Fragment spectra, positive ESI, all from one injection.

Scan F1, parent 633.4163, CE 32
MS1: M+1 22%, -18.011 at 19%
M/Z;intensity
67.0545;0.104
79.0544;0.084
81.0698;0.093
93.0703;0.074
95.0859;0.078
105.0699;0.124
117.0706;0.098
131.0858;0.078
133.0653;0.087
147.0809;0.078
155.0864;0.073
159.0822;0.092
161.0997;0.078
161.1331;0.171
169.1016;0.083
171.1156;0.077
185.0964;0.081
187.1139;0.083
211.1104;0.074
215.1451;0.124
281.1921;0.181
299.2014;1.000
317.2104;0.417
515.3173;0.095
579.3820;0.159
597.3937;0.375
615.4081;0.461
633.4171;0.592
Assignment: Ion formula probably C40H57O6+. Retention time: 872 s.
Peak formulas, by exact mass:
- 633.4171: C40H57O6+ (precursor)
- 597.3937: C40H53O4+
- 579.3820: C40H51O3+
- 515.3173: C34H43O4+
- 317.2104: C20H29O3+
- 299.2014: C20H27O2+
- 185.0964: C13H13O+
- 169.1016: C13H13+
- 161.1331: C12H17+
- 155.0864: C12H11+
- 147.0809: C10H11O+
- 133.0653: C9H9O+
- 131.0858: C10H11+
- 117.0706: C9H9+
- 105.0699: C8H9+
- 95.0859: C7H11+
- 93.0703: C7H9+
- 81.0698: C6H9+
- 79.0544: C6H7+
- 67.0545: C5H7+

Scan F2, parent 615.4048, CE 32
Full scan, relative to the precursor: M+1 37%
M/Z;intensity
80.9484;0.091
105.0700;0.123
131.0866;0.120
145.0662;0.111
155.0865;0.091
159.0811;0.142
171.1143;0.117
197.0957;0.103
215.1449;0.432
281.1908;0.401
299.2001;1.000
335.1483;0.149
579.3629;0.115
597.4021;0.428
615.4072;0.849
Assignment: Ion formula probably C40H55O5+. This ion alone may not settle the call. Retention time: 877 s.
Peak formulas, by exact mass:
- 615.4072: C40H55O5+ (precursor)
- 299.2001: C20H27O2+
- 281.1908: C20H25O+
- 197.0957: C14H13O+
- 159.0811: C11H11O+
- 155.0865: C12H11+
- 131.0866: C10H11+
- 105.0700: C8H9+

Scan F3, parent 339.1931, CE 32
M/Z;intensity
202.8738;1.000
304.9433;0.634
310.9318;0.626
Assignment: Composition C20H28NaO3+; not identified further. This ion alone may not settle the call. The spectrum may be mixed. Retention time: 871 s.

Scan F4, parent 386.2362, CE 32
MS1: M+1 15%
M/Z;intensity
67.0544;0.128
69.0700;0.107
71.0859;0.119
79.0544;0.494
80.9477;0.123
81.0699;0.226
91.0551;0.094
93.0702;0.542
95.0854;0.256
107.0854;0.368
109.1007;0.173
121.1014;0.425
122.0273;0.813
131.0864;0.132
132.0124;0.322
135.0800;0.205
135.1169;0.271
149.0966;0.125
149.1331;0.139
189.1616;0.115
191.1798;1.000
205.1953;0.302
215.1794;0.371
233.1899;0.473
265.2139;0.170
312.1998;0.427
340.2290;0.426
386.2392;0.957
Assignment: Tentative formulas, best first: C20H36NO4S+ (score 0.78, explains 83%). Top candidate: [M+H]+ of C20H35NO4S. Under C20H36NO4S+: main product ions: 312.1998 C17H30NO2S+, 233.1899 C16H25O+, 215.1794 C16H23+, 205.1953 C15H25+, 191.1798 C14H23+, 149.1331 C11H17+, 149.0966 C10H13O+, 135.1169 C10H15+, 135.0800 C9H11O+, 132.0124 C4H6NO2S+, 131.0864 C10H11+, 122.0273 C3H8NO2S+, 121.1014 C9H13+, 109.1007 C8H13+, 107.0854 C8H11+, 95.0854 C7H11+, 93.0702 C7H9+, 91.0551 C7H7+, 81.0699 C6H9+, 79.0544 C6H7+, 71.0859 C5H11+, 69.0700 C5H9+, 67.0544 C5H7+. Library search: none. Retention time: 865 s.

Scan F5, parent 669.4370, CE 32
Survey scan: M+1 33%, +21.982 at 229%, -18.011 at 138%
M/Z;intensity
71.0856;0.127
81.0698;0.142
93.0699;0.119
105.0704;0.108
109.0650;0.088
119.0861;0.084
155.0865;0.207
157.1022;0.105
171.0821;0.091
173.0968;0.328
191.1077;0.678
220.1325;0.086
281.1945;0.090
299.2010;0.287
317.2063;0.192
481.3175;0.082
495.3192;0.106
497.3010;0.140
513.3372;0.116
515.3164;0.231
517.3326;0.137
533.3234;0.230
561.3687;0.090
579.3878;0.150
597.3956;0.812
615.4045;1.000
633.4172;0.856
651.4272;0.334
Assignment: Ion formula probably C40H61O8+. Retention time: 864 s.
Peak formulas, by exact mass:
- 651.4272: C40H59O7+
- 633.4172: C40H57O6+
- 615.4045: C40H55O5+
- 597.3956: C40H53O4+
- 579.3878: C33H55O8+
- 481.3175: C27H45O7+
- 299.2010: C20H27O2+
- 191.1077: C12H15O2+
- 173.0968: C12H13O+
- 157.1022: C12H13+
- 155.0865: C12H11+
- 119.0861: C9H11+
- 109.0650: C7H9O+
- 105.0704: C8H9+
- 93.0699: C7H9+
- 81.0698: C6H9+
- 71.0856: C5H11+

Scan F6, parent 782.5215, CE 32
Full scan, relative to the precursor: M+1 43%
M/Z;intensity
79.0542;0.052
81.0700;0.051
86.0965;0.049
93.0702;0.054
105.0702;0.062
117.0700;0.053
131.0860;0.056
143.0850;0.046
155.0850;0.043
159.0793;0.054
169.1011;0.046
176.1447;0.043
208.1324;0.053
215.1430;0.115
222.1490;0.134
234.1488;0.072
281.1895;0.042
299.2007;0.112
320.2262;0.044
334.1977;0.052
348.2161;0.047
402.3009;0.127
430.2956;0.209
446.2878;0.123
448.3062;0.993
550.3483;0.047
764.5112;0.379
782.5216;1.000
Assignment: Precursor loses H2O to 764.5112. Small ions: 131.0860 C10H11+, 117.0700 C9H9+, 105.0702 C8H9+, 93.0702 C7H9+, 81.0700 C6H9+, 79.0542 C6H7+. No formula scored well. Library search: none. Retention time: 865 s.

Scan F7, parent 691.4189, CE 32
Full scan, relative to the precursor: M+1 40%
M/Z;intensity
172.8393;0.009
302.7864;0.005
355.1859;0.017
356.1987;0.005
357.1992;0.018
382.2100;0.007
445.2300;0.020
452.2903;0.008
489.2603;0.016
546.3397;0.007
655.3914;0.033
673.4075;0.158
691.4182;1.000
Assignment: Ion formula probably C40H60NaO8+. A better scan would help confirm this. Retention time: 877 s.
Peak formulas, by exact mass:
- 691.4182: C40H60NaO8+ (precursor)
- 673.4075: C40H58NaO7+
- 489.2603: C29H38NaO5+

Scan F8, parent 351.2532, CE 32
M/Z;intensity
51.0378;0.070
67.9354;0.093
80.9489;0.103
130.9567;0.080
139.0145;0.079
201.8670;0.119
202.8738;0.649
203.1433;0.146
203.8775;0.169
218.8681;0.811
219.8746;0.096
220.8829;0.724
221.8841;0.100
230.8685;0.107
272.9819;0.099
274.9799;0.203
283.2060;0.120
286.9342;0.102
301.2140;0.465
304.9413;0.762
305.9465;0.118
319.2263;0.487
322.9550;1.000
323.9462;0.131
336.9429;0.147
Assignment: Precursor loses CH4O to 319.2263. Small ions: 139.0145 C5H3N2O3+. No formula scored well. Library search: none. The spectrum may be mixed. Retention time: 866 s.

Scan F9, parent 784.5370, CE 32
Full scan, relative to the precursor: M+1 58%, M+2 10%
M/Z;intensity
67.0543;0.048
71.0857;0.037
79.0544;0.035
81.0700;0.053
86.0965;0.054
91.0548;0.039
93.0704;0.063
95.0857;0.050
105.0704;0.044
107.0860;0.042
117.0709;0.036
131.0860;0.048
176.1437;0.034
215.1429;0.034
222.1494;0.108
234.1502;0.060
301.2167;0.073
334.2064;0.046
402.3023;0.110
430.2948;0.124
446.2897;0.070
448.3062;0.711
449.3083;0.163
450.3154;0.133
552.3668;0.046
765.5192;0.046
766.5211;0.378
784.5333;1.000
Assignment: Small ions: 131.0860 C10H11+, 107.0860 C8H11+, 105.0704 C8H9+, 95.0857 C7H11+, 93.0704 C7H9+, 91.0548 C7H7+, 86.0965 C5H12N+, 81.0700 C6H9+, 71.0857 C5H11+, 67.0543 C5H7+. No formula scored well. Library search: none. Retention time: 865 s.

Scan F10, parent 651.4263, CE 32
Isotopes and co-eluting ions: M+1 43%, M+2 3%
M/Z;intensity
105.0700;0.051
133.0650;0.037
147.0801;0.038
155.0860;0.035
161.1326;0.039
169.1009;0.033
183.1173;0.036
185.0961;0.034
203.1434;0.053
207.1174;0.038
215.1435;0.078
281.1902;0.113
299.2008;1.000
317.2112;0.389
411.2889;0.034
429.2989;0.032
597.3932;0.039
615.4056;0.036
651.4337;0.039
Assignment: Ion formula probably C40H59O7+. Retention time: 868 s.
Peak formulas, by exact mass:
- 651.4337: C40H59O7+ (precursor)
- 317.2112: C20H29O3+
- 299.2008: C20H27O2+
- 281.1902: C20H25O+
- 215.1435: C15H19O+
- 203.1434: C14H19O+
- 105.0700: C8H9+

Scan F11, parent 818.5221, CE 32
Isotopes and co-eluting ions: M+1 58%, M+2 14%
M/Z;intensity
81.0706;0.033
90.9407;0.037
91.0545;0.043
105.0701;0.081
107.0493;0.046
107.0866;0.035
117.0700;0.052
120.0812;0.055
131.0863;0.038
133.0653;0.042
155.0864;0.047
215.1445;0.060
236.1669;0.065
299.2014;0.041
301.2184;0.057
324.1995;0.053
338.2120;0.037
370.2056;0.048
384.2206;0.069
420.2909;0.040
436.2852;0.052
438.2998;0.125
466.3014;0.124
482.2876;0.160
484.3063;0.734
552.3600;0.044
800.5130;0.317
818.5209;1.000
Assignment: Precursor loses H2O to 800.5130. Small ions: 120.0812 C8H10N+, 117.0700 C9H9+, 107.0493 C7H7O+, 105.0701 C8H9+, 91.0545 C7H7+. No formula scored well. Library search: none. Retention time: 861 s.

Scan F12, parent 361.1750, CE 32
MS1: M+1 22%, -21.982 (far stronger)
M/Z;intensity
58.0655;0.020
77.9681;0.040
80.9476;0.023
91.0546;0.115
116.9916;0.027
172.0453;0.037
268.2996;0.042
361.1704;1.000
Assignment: Small ions: 91.0546 C7H7+, 58.0655 C3H8N+. No formula scored well. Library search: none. Retention time: 868 s.

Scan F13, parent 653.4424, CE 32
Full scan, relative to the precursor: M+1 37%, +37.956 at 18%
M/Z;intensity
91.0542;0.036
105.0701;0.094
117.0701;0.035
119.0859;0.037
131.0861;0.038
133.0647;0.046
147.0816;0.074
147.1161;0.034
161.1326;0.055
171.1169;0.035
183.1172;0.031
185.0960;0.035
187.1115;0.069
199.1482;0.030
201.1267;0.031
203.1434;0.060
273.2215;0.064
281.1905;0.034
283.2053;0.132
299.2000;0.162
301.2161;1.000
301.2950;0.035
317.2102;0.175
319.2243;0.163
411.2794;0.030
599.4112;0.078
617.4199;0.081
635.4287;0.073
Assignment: Ion formula probably C40H61O7+. Retention time: 866 s.
Peak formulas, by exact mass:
- 617.4199: C40H57O5+
- 599.4112: C40H55O4+
- 301.2161: C20H29O2+
- 299.2000: C20H27O2+
- 283.2053: C20H27O+
- 273.2215: C19H29O+
- 203.1434: C14H19O+
- 187.1115: C13H15O+
- 161.1326: C12H17+
- 133.0647: C9H9O+
- 105.0701: C8H9+

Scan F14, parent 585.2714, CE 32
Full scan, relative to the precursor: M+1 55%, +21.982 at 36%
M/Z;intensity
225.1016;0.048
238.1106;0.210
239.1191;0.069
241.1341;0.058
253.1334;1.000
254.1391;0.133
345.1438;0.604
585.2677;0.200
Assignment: C33H37N4O6+; most likely C33H36N4O6 as [M+H]+. No structure assigned. Likely class: Tetrapyrroles and derivatives. Retention time: 872 s.
Peak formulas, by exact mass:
- 585.2677: C33H37N4O6+ (precursor)
- 345.1438: C18H21N2O5+
- 253.1334: C16H17N2O+
- 241.1341: C15H17N2O+
- 239.1191: C15H15N2O+
- 238.1106: C15H14N2O+•
- 225.1016: C14H13N2O+
Possible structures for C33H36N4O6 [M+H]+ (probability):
- C=CC1=C(C)C(=Cc2[nH]c(Cc3[nH]c(C=C4NC(=O)C(C)=C4CCC(=O)O)c(CCC(=O)O)c3C)c(C)c2C=C)NC1=O 0.14
- C=CC1=C(C)C(=O)NC1=Cc1[nH]c(Cc2[nH]c(C=C3NC(=O)C(C)=C3CCC(=O)O)c(CCC(=O)O)c2C)c(C=C)c1C 0.07
- C=C=c1c(C)c(O)[nH]c1=Cc1[nH]c(Cc2[nH]c(C=c3[nH]c(O)c(C)c3=CCC(=O)O)c(CCC(=O)O)c2C)c(C)c1C=C 0.04
- other 0.75

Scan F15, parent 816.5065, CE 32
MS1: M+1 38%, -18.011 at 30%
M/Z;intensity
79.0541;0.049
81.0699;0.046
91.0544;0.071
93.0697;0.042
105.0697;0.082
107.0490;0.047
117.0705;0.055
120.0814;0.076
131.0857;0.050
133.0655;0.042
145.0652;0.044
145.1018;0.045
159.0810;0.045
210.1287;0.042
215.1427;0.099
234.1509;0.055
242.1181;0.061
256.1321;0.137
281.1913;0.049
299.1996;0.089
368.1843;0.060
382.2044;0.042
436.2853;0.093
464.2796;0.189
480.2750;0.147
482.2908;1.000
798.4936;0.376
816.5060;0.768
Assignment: Small ions: 131.0857 C10H11+, 120.0814 C8H10N+, 117.0705 C9H9+, 105.0697 C8H9+, 91.0544 C7H7+. No formula scored well. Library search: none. Retention time: 868 s.

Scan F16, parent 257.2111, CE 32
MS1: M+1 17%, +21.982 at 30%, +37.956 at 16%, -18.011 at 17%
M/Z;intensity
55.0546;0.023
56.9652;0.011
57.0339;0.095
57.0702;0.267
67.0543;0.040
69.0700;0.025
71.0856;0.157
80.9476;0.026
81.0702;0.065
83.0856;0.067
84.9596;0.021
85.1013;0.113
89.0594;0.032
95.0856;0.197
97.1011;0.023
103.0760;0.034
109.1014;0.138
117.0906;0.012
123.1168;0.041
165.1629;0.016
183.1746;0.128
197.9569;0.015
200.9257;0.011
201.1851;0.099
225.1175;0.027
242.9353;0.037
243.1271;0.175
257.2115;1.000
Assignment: Likely the lipid MG 12:0 (C15H30O4, [M+H-H2O]+). Retention time: 878 s.
Peak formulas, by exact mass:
- 257.2115: C15H29O3+ (precursor)
- 201.1851: C12H25O2+
- 183.1746: C12H23O+
- 123.1168: C9H15+
- 117.0906: C6H13O2+
- 109.1014: C8H13+
- 103.0760: C5H11O2+
- 97.1011: C7H13+
- 95.0856: C7H11+
- 85.1013: C6H13+
- 83.0856: C6H11+
- 81.0702: C6H9+
- 71.0856: C5H11+
- 69.0700: C5H9+
- 67.0543: C5H7+
- 57.0702: C4H9+
- 57.0339: C3H5O+
- 55.0546: C4H7+

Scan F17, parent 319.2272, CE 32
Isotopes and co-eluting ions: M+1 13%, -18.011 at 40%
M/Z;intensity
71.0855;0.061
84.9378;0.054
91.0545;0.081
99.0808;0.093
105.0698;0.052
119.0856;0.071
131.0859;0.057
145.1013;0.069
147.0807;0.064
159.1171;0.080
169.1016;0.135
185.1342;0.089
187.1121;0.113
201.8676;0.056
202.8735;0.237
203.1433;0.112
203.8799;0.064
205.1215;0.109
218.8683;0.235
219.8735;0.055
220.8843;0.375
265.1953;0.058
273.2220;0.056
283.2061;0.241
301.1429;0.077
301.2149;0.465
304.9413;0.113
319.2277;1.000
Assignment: Composition C20H31O3+; not identified further. Retention time: 864 s.

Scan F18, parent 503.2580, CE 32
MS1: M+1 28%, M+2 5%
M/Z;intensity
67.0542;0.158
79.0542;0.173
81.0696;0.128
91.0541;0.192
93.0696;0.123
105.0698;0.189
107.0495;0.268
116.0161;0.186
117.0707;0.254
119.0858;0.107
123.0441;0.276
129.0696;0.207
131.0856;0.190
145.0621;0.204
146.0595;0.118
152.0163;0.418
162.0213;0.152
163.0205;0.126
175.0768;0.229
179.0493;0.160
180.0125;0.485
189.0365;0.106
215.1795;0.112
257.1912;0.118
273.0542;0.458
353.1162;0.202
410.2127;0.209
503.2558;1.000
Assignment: Small ions: 131.0856 C10H11+, 129.0696 C10H9+, 123.0441 C7H7O2+, 119.0858 C9H11+, 107.0495 C7H7O+, 105.0698 C8H9+, 93.0696 C7H9+, 91.0541 C7H7+, 81.0696 C6H9+, 79.0542 C6H7+, 67.0542 C5H7+. No formula scored well. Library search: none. Retention time: 864 s.

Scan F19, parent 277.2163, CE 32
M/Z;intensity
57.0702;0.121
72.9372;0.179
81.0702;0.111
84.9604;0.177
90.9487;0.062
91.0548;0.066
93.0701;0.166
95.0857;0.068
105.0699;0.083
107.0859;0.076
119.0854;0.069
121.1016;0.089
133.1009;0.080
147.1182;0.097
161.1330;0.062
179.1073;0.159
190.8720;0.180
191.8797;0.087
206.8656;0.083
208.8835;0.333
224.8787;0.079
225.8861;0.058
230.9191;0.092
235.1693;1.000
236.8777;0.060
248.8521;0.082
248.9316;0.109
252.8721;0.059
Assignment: Precursor loses C3H6 to 235.1693. Small ions: 161.1330 C12H17+, 133.1009 C10H13+, 121.1016 C9H13+, 119.0854 C9H11+, 107.0859 C8H11+, 105.0699 C8H9+, 95.0857 C7H11+, 93.0701 C7H9+, 91.0548 C7H7+, 81.0702 C6H9+, 57.0702 C4H9+. No formula scored well. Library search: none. The spectrum may be mixed. Retention time: 870 s.

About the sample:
Species: Homo sapiens
Acquired on: Thermo Q Exactive HF-X Orbitrap
Birth outcome: Live birth
Material: seminal plasma
Clinical group: low semen quality
This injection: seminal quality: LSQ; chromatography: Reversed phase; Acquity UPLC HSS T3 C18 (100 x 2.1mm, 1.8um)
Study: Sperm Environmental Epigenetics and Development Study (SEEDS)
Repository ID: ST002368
